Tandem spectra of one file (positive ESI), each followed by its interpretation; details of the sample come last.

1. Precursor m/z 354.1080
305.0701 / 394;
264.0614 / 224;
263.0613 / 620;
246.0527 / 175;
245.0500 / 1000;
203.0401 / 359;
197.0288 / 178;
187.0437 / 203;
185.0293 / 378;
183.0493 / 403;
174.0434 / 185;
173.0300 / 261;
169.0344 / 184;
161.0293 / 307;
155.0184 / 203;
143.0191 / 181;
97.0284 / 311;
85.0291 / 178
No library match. No confident formula. Small ions: 97.0284 C5H5O2+, 85.0291 C4H5O2+. Retention time: 0.2 min.

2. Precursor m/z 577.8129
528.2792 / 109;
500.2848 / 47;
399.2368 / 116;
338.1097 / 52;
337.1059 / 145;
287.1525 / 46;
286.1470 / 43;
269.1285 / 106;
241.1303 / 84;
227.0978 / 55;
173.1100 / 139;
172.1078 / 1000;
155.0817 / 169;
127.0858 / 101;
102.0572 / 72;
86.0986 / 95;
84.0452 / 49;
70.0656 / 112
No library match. No confident formula. Small ions: 172.1078 C7H14N3O2+, 155.0817 C7H11N2O2+, 70.0656 C4H8N+. Retention time: 3.1 min.

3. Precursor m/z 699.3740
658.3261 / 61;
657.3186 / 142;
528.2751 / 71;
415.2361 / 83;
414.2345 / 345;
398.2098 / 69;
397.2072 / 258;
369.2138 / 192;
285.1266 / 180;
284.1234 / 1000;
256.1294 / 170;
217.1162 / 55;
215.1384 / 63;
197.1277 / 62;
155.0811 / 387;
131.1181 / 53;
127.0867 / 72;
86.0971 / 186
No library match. Tentative formulas, best first: C43H50F3N2O3+ (score 0.84, explains 92%). If right, neutral C43H49F3N2O3, [M+H]+. Assuming C43H50F3N2O3+: fragments: 284.1234 C18H16F2N+, 217.1162 C7H16F3N2O2+, 215.1384 C10H19N2O3+, 197.1277 C10H17N2O2+, 155.0811 C7H11N2O2+, 131.1181 C6H15N2O+, 127.0867 C6H11N2O+, 86.0971 C5H12N+. Retention time: 3.4 min.

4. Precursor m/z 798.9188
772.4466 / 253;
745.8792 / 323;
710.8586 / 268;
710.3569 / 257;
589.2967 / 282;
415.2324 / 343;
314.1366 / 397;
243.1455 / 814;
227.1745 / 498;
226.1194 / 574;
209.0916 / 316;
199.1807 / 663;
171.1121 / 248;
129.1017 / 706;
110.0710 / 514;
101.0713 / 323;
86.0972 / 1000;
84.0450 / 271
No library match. No confident formula. Small ions: 110.0710 C5H8N3+, 101.0713 C4H9N2O+, 86.0972 C5H12N+, 84.0450 C4H6NO+. Often a marker: 110.0710 (histidine immonium), 86.0972 (leucine or isoleucine immonium), 84.0450 (glutamate or glutamine fragment); isomers are possible. Retention time: 3.7 min.

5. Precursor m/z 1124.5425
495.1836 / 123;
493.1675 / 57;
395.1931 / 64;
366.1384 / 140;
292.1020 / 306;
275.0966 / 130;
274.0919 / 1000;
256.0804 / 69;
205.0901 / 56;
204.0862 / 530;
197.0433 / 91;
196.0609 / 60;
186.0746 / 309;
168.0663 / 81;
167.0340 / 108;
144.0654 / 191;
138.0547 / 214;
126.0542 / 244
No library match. No confident formula. Small ions: 168.0663 C8H10NO3+, 144.0654 C6H10NO3+. Retention time: 3.8 min.

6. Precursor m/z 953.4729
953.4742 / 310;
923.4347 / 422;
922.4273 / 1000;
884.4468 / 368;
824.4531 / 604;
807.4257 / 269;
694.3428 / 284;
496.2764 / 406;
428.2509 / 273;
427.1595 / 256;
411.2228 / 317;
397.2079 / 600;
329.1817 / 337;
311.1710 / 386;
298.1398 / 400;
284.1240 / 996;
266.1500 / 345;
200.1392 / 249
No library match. No confident formula. Retention time: 3.8 min.

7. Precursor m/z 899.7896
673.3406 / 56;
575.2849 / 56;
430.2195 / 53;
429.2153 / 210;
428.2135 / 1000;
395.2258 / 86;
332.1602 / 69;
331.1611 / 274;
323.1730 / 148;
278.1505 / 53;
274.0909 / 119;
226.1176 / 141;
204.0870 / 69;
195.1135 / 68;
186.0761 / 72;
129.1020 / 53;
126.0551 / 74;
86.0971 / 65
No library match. No confident formula. Small ions: 126.0551 C6H8NO2+, 86.0971 C5H12N+. Retention time: 3.8 min.

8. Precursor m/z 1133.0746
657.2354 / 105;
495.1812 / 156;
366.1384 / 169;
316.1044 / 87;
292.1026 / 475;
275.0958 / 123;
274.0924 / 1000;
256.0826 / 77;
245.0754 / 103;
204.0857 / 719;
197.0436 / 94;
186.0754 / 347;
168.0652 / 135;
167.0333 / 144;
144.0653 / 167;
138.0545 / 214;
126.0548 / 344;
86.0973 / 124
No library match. No confident formula. Small ions: 144.0653 C6H10NO3+, 86.0973 C5H12N+. Retention time: 3.9 min.

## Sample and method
Sample origin: Homo sapiens
MS platform: maXis
Preparation in this study: Stool swabs extracted in 1:9 water:ethanol overnight at -20 C; milk extracted with methanol (1:4), resuspended in 1:1 methanol:water. C18 UHPLC, Bruker maXis HD qToF, positive mode MS/MS.
This injection: clinical group: preterm infant; material: milk feed; method: C18 RP-UHPLC, positive mode, Bruker maXis
Data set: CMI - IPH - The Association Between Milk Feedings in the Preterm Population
